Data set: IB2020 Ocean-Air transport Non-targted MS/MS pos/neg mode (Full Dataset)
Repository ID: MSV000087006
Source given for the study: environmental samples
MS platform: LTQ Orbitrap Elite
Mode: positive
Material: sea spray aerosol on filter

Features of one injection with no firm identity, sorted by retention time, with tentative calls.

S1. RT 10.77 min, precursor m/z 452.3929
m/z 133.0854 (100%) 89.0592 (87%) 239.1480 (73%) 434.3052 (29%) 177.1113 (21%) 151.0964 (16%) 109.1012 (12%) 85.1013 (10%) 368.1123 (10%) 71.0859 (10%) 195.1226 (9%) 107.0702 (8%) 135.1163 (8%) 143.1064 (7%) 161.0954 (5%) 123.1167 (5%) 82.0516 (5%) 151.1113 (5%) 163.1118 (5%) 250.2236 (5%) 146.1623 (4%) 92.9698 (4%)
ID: Likely CCCCCCCCCCCCCCOCCOCCOCCOCCOCCO or a close isomer (C24H50O6, [M+NH4]+). Confidence 0.72.
Peaks: 71.0859 = C5H11+; 85.1013 = C6H13+; 107.0702 = C4H11O3+; 109.1012 = C8H13+; 123.1167 = C9H15+; 135.1163 = C10H15+; 143.1064 = C8H15O2+; 151.0964 = C6H15O4+; 151.1113 = C10H15O+; 161.0954 = C11H13O+; 163.1118 = C11H15O+; 195.1226 = C8H19O5+; 239.1480 = C10H23O6+
Structure candidates for C24H50O6 [M+NH4]+, most likely first: CCCCCCCCCCCCCCOCCOCCOCCOCCOCCO, p=0.72; none of these, p=0.28

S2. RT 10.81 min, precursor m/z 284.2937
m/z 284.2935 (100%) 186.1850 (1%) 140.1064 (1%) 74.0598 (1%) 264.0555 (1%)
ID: Likely formula C18H37NO ([M+H]+, ion C18H38NO+). Confidence 0.78.
Peaks: 74.0598 = C3H8NO+; 186.1850 = C11H24NO+ (loss of C7H14); 284.2935 = C18H38NO+ precursor

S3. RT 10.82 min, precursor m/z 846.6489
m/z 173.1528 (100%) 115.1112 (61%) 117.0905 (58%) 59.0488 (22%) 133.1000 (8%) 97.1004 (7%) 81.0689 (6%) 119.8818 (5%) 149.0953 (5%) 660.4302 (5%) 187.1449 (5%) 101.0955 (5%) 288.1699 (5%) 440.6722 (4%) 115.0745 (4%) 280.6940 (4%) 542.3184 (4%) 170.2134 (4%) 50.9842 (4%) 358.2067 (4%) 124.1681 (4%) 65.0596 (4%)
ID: Likely formula C43H88O14 ([M+NH4]+, ion C43H92NO14+). Likely class: Organooxygen compounds. Confidence 0.80.
Peaks: 59.0488 = C3H7O+; 81.0689 = C6H9+; 97.1004 = C7H13+; 101.0955 = C6H13O+; 115.0745 = C6H11O2+; 115.1112 = C7H15O+; 117.0905 = C6H13O2+; 133.1000 = C10H13+; 149.0953 = C10H13O+; 173.1528 = C10H21O2+
Structure candidates for C43H88O14 [M+NH4]+, most likely first: CCCCOCC(C)OCC(C)OCC(C)OCC(C)OCC(C)OCC(C)OCC(C)OCC(C)OCC(C)OCC(C)OCC(C)OCC(C)OCC(C)O (in silico), p=0.17; CCCCOC(C)COC(C)COC(C)COC(C)COC(C)COC(C)COC(C)COC(C)COC(C)COC(C)COC(C)COC(C)COC(C)CO, p=0.09; none of these, p=0.74

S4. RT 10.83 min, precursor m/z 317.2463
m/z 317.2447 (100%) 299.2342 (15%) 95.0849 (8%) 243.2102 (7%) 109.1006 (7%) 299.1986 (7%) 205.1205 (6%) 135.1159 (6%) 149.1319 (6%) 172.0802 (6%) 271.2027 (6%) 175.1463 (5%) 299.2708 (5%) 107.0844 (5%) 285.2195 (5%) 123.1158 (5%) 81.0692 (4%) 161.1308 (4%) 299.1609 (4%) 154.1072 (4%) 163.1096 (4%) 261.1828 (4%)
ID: Ion formula C21H33O2+; adduct and structure open.

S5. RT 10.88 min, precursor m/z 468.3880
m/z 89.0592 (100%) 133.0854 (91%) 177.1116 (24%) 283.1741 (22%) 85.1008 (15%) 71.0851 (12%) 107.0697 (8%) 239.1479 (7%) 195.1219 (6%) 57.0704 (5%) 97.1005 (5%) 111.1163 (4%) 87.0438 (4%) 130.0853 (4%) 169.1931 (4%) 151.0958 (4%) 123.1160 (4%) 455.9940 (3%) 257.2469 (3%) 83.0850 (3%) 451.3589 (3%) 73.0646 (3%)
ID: Likely formula C24H50O7 ([M+NH4]+, ion C24H54NO7+). Confidence 0.82.
Peaks: 57.0704 = C4H9+; 71.0851 = C5H11+; 85.1008 = C6H13+; 87.0438 = C4H7O2+; 97.1005 = C7H13+; 107.0697 = C4H11O3+; 111.1163 = C8H15+; 195.1219 = C8H19O5+; 239.1479 = C10H23O6+; 283.1741 = C12H27O7+ (loss of C12H27N)
Structure candidates for C24H50O7 [M+NH4]+, most likely first: Hexaethylene glycol monododecyl ether, CCCCCCCCCCCCOCCOCCOCCOCCOCCOCCO, p=0.38; CCCCCCCCCCC(C)OCCOCCOCCOCCOCCOCCO (in silico), p=0.05; none of these, p=0.57

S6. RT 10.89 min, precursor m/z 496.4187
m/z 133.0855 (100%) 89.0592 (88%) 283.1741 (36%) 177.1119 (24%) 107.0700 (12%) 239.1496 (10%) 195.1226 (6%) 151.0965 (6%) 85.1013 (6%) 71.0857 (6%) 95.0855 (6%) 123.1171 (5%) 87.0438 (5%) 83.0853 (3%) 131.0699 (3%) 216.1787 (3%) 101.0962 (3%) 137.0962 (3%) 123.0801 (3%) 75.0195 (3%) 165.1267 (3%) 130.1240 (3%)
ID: Likely formula C26H54O7 ([M+NH4]+, ion C26H58NO7+). Confidence 0.88.
Peaks: 71.0857 = C5H11+; 85.1013 = C6H13+; 87.0438 = C4H7O2+; 95.0855 = C7H11+; 107.0700 = C4H11O3+; 123.1171 = C9H15+; 151.0965 = C6H15O4+; 195.1226 = C8H19O5+; 283.1741 = C12H27O7+
Structure candidates for C26H54O7 [M+NH4]+, most likely first: 3,6,9,12,15,18-Hexaoxadotriacontan-1-ol, CCCCCCCCCCCCCCOCCOCCOCCOCCOCCOCCO, p=0.30; CCCCCCCCCCCCC(C)OCCOCCOCCOCCOCCOCCO (in silico), p=0.07; none of these, p=0.63

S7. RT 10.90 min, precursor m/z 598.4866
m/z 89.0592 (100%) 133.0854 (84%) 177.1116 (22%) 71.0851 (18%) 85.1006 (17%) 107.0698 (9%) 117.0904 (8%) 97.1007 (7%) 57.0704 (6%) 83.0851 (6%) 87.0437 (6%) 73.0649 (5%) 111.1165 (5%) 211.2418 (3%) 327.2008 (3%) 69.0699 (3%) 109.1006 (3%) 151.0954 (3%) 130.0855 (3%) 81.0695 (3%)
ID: [M+NH4]+ of C31H64O9; a weak lead is CCCCCCCCCCCCCCCOCCOCCOCCOCCOCCOCCOCCOCCO or something close to it. Likely class: Organooxygen compounds. Confidence 0.66.
Peaks: 57.0704 = C4H9+; 71.0851 = C5H11+; 73.0649 = C4H9O+; 83.0851 = C6H11+; 85.1006 = C6H13+; 87.0437 = C4H7O2+; 97.1007 = C7H13+; 107.0698 = C4H11O3+; 111.1165 = C8H15+; 117.0904 = C6H13O2+
Structure candidates for C31H64O9 [M+NH4]+, most likely first: CCCCCCCCCCCCCCCOCCOCCOCCOCCOCCOCCOCCOCCO, p=0.66; none of these, p=0.34

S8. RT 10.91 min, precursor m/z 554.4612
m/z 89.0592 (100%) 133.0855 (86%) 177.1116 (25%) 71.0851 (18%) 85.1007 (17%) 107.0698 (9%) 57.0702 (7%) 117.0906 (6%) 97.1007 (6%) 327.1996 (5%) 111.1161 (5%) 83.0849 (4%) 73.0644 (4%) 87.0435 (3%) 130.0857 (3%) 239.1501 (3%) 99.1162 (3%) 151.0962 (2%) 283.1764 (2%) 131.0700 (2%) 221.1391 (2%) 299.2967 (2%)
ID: [M+NH4]+ of C29H60O8; a weak lead is CCCCCCCCCCCCCCCOCCOCCOCCOCCOCCOCCOCCO or something close to it. Confidence 0.64.
Peaks: 57.0702 = C4H9+; 71.0851 = C5H11+; 73.0644 = C4H9O+; 83.0849 = C6H11+; 85.1007 = C6H13+; 97.1007 = C7H13+; 107.0698 = C4H11O3+; 111.1161 = C8H15+; 117.0906 = C6H13O2+; 327.1996 = C14H31O8+
Structure candidates for C29H60O8 [M+NH4]+, most likely first: CCCCCCCCCCCCCCCOCCOCCOCCOCCOCCOCCOCCO, p=0.64; none of these, p=0.36

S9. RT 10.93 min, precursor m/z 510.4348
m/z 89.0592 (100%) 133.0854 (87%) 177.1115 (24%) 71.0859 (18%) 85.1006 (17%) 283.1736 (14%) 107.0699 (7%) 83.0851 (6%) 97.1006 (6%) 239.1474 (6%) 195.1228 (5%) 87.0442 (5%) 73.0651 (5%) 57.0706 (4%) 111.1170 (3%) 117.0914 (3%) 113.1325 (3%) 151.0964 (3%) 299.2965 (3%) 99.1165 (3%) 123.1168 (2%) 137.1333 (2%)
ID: [M+NH4]+ of C27H56O7; a weak lead is CCCCCCCCCCCCCCCOCCOCCOCCOCCOCCOCCO or something close to it. Likely class: Organooxygen compounds. Confidence 0.64.
Peaks: 57.0706 = C4H9+; 71.0859 = C5H11+; 73.0651 = C4H9O+; 83.0851 = C6H11+; 85.1006 = C6H13+; 87.0442 = C4H7O2+; 97.1006 = C7H13+; 107.0699 = C4H11O3+; 195.1228 = C8H19O5+; 239.1474 = C10H23O6+; 283.1736 = C12H27O7+
Structure candidates for C27H56O7 [M+NH4]+, most likely first: CCCCCCCCCCCCCCCOCCOCCOCCOCCOCCOCCO, p=0.64; none of these, p=0.36

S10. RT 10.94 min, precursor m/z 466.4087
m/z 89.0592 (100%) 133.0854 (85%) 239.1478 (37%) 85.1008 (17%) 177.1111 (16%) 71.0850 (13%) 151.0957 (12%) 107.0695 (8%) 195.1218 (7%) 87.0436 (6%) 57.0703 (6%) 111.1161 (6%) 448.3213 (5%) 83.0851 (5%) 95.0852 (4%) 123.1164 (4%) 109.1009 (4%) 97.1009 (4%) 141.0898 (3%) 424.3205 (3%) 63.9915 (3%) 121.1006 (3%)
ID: [M+NH4]+ of C25H52O6; a weak lead is CCCCCCCCCCCCCCCOCCOCCOCCOCCOCCO or something close to it. Likely class: Organooxygen compounds. Confidence 0.51.
Peaks: 57.0703 = C4H9+; 71.0850 = C5H11+; 83.0851 = C6H11+; 85.1008 = C6H13+; 87.0436 = C4H7O2+; 95.0852 = C7H11+; 107.0695 = C4H11O3+; 111.1161 = C8H15+; 123.1164 = C9H15+; 151.0957 = C6H15O4+; 195.1218 = C8H19O5+; 239.1478 = C10H23O6+
Structure candidates for C25H52O6 [M+NH4]+, most likely first: CCCCCCCCCCCCCCCOCCOCCOCCOCCOCCO, p=0.51; none of these, p=0.49

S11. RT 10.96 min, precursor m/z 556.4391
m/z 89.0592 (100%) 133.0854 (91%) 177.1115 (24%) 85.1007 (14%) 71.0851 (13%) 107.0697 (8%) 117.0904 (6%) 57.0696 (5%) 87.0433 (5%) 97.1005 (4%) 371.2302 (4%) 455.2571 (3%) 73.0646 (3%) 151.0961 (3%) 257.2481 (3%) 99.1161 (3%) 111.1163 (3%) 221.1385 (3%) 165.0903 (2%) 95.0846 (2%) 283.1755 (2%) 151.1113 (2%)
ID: [M+NH4]+ of C28H58O9; a weak lead is Octaethylene glycol monododecyl ether, CCCCCCCCCCCCOCCOCCOCCOCCOCCOCCOCCOCCO or something close to it. Confidence 0.56.
Peaks: 57.0696 = C4H9+; 71.0851 = C5H11+; 85.1007 = C6H13+; 87.0433 = C4H7O2+; 89.0592 = C4H9O2+; 107.0697 = C4H11O3+; 117.0904 = C6H13O2+; 133.0854 = C6H13O3+; 177.1115 = C8H17O4+
Structure candidates for C28H58O9 [M+NH4]+, most likely first: Octaethylene glycol monododecyl ether, CCCCCCCCCCCCOCCOCCOCCOCCOCCOCCOCCOCCO, p=0.56; none of these, p=0.44

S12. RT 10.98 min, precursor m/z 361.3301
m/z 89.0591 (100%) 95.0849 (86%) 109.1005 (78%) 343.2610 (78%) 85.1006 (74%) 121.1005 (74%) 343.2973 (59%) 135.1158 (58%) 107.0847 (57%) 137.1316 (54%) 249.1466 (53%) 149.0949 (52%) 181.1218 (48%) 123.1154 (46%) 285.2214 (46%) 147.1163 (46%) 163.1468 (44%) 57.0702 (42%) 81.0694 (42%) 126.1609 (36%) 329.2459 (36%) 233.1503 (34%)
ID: Best ion formula, uncertain: C21H45O4+. Confidence 0.57.
Peaks: 57.0702 = C4H9+; 81.0694 = C6H9+; 85.1006 = C6H13+; 95.0849 = C7H11+; 107.0847 = C8H11+; 109.1005 = C8H13+; 121.1005 = C9H13+; 123.1154 = C9H15+; 135.1158 = C10H15+; 137.1316 = C10H17+; 147.1163 = C11H15+; 163.1468 = C12H19+ (loss of C9H26O4)
Structure candidates for C21H44O4 [M+H]+, most likely first: 2-[2-(2-pentadecoxyethoxy)ethoxy]ethanol, CCCCCCCCCCCCCCCOCCOCCOCCO, p=0.08; 1,9-dihexoxynonane-1,9-diol, CCCCCCOC(O)CCCCCCCC(O)OCCCCCC, p=0.08; 1-O-(2R-hydroxy-octadecyl)-glycerol, CCCCCCCCCCCCCCCCC(O)COCC(O)CO, p=0.08; 3-(methoxymethoxy)nonadecane-1,2-diol, CCCCCCCCCCCCCCCCC(OCOC)C(O)CO, p=0.05; none of these, p=0.71

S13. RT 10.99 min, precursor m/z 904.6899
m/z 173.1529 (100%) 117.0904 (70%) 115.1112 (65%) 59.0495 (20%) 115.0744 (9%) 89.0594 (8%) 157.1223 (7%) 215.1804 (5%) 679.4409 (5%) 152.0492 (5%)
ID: Best ion formula, uncertain: C46H98NO15+. Confidence 0.61.
Peaks: 59.0495 = C3H7O+; 89.0594 = C4H9O2+; 115.0744 = C6H11O2+; 115.1112 = C7H15O+; 117.0904 = C6H13O2+; 152.0492 = C11H6N+; 157.1223 = C9H17O2+; 173.1529 = C10H21O2+
Structure candidates for C46H94O15 [M+NH4]+, most likely first: CCCCOCC(C)OCC(C)OCC(C)OCC(C)OCC(C)OCC(C)OCC(C)OCC(C)OCC(C)OCC(C)OCC(C)OCC(C)OCC(C)OCC(C)O, p=0.38; CCCCOC(C)COC(C)COC(C)COC(C)COC(C)COC(C)COC(C)COC(C)COC(C)COC(C)COC(C)COC(C)COC(C)COC(C)CO, p=0.11; none of these, p=0.51

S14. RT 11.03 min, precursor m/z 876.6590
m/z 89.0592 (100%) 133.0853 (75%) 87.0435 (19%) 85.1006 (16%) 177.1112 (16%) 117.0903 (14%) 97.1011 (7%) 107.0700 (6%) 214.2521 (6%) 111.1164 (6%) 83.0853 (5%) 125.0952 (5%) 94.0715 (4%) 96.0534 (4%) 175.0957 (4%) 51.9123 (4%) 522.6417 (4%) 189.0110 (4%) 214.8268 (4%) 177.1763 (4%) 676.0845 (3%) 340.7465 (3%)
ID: [M+NH4]+ of C44H90O15; a weak lead is CCCCCCCCCCCCCCCCOCCOCCOCCOCCOCCOCCOCCOCCOCCOCCOCCOCCOCCOCCO or something close to it. Confidence 0.52.
Peaks: 83.0853 = C6H11+; 85.1006 = C6H13+; 87.0435 = C4H7O2+; 89.0592 = C4H9O2+; 97.1011 = C7H13+; 107.0700 = C4H11O3+; 111.1164 = C8H15+; 117.0903 = C6H13O2+; 125.0952 = C8H13O+; 133.0853 = C6H13O3+; 177.1112 = C8H17O4+; 214.2521 = C14H32N+
Structure candidates for C44H90O15 [M+NH4]+, most likely first: CCCCCCCCCCCCCCCCOCCOCCOCCOCCOCCOCCOCCOCCOCCOCCOCCOCCOCCOCCO, p=0.43; none of these, p=0.57

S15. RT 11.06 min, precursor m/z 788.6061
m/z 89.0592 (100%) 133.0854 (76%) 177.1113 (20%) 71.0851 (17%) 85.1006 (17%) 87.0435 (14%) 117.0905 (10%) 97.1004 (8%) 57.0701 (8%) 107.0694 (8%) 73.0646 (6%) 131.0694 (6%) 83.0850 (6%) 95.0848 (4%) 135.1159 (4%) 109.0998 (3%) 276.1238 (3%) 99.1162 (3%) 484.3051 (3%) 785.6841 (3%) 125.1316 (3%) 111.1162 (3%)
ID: [M+NH4]+ of C40H82O13; a weak lead is CCCCCCCCCCCCCCCCOCCOCCOCCOCCOCCOCCOCCOCCOCCOCCOCCOCCO or something close to it. Confidence 0.51.
Peaks: 57.0701 = C4H9+; 71.0851 = C5H11+; 73.0646 = C4H9O+; 83.0850 = C6H11+; 85.1006 = C6H13+; 87.0435 = C4H7O2+; 89.0592 = C4H9O2+; 95.0848 = C7H11+; 97.1004 = C7H13+; 107.0694 = C4H11O3+; 117.0905 = C6H13O2+; 131.0694 = C6H11O3+; 133.0854 = C6H13O3+; 135.1159 = C10H15+; 177.1113 = C8H17O4+
Structure candidates for C40H82O13 [M+NH4]+, most likely first: CCCCCCCCCCCCCCCCOCCOCCOCCOCCOCCOCCOCCOCCOCCOCCOCCOCCO, p=0.38; CCCCCCCCC(CCCCCC)COCCOCCOCCOCCOCCOCCOCCOCCOCCOCCOCCOCCO, p=0.05; CCCCCCCCCCCCC(CC)COCCOCCOCCOCCOCCOCCOCCOCCOCCOCCOCCOCCO, p=0.04; none of these, p=0.53

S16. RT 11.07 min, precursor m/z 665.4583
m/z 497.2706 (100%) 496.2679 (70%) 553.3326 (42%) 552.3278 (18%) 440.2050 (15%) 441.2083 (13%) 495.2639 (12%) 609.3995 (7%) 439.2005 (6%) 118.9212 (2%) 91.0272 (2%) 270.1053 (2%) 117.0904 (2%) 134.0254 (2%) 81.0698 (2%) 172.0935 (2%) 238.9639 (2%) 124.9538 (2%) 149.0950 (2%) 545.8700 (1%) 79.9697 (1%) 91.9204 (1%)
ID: Best ion formula, uncertain: C42H64O4P+. What was isolated is the M+2 isotope of that ion.

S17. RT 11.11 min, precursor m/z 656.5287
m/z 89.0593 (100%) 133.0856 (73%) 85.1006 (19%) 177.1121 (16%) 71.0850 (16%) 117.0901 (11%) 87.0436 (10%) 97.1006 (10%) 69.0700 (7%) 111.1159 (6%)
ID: [M+NH4]+ of C34H70O10; a weak lead is CCCCCCCCCCCCCCCCOCCOCCOCCOCCOCCOCCOCCOCCOCCO or something close to it. Confidence 0.70.
Peaks: 69.0700 = C5H9+; 71.0850 = C5H11+; 85.1006 = C6H13+; 87.0436 = C4H7O2+; 97.1006 = C7H13+; 111.1159 = C8H15+; 117.0901 = C6H13O2+
Structure candidates for C34H70O10 [M+NH4]+, most likely first: CCCCCCCCCCCCCCCCOCCOCCOCCOCCOCCOCCOCCOCCOCCO, p=0.70; none of these, p=0.30

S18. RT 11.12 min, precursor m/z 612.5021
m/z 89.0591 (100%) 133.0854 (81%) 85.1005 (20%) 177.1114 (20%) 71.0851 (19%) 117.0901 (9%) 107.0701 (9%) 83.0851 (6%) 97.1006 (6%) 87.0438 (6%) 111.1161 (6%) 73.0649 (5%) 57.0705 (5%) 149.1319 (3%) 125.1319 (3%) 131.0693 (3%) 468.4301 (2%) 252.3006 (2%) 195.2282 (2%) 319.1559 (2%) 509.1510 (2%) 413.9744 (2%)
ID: [M+NH4]+ of C32H66O9; a weak lead is CCCCCCCCCCCCCCCCOCCOCCOCCOCCOCCOCCOCCOCCO or something close to it. Confidence 0.70.
Peaks: 57.0705 = C4H9+; 71.0851 = C5H11+; 73.0649 = C4H9O+; 83.0851 = C6H11+; 85.1005 = C6H13+; 87.0438 = C4H7O2+; 97.1006 = C7H13+; 107.0701 = C4H11O3+; 111.1161 = C8H15+; 117.0901 = C6H13O2+
Structure candidates for C32H66O9 [M+NH4]+, most likely first: CCCCCCCCCCCCCCCCOCCOCCOCCOCCOCCOCCOCCOCCO, p=0.70; none of these, p=0.30

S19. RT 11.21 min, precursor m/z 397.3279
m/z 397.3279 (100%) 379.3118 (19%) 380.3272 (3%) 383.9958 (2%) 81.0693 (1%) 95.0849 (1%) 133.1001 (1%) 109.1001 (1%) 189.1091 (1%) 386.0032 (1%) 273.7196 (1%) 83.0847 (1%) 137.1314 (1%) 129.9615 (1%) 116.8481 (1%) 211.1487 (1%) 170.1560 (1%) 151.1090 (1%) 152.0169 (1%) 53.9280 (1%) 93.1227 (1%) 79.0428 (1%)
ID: Ion formula C22H46NaO4+; adduct and structure open. This ion alone may not settle the call.

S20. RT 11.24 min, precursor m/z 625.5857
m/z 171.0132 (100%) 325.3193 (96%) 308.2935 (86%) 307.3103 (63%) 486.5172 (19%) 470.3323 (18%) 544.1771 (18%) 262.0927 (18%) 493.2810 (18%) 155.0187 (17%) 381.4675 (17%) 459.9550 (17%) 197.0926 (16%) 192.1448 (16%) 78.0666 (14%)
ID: Ion formula C38H77N2O4+; adduct and structure open. This scan alone may not settle the call.

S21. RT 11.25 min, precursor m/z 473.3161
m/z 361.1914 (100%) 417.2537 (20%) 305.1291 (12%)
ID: Best ion formula, uncertain: C29H46O3P+. Confidence 0.72.
Peaks: 305.1291 = C17H22O3P+ (loss of C12H24); 361.1914 = C21H30O3P+ (loss of C8H16); 417.2537 = C25H38O3P+ (loss of C4H8)
Structure candidates for C29H45O3P [M+H]+, most likely first: CC(C)(C)c1ccc(OP(C)(=O)Oc2ccc(C(C)(C)C)cc2C(C)(C)C)c(C(C)(C)C)c1, p=0.30; bis(2,4-ditert-butylphenyl) methyl phosphite, COP(Oc1ccc(C(C)(C)C)cc1C(C)(C)C)Oc1ccc(C(C)(C)C)cc1C(C)(C)C, p=0.11; Cc1cc(C(C)(C)C)c(OP(O)Oc2ccc(C(C)(C)C)cc2C(C)(C)C)c(C(C)(C)C)c1, p=0.04; Cc1cc(C(C)(C)C)cc(C(C)(C)C)c1OP(O)Oc1ccc(C(C)(C)C)cc1C(C)(C)C, p=0.03; none of these, p=0.52

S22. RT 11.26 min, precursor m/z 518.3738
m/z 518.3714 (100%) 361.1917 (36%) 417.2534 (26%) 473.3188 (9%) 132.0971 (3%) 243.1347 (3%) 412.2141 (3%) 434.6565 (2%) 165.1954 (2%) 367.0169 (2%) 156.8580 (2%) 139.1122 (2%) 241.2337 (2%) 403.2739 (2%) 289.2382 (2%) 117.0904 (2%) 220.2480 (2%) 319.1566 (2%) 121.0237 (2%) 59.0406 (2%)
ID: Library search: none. Candidate ion formulas, none certain: C31H53NO3P+, score 0.10. By mass alone: 117.0904 C6H13O2+.
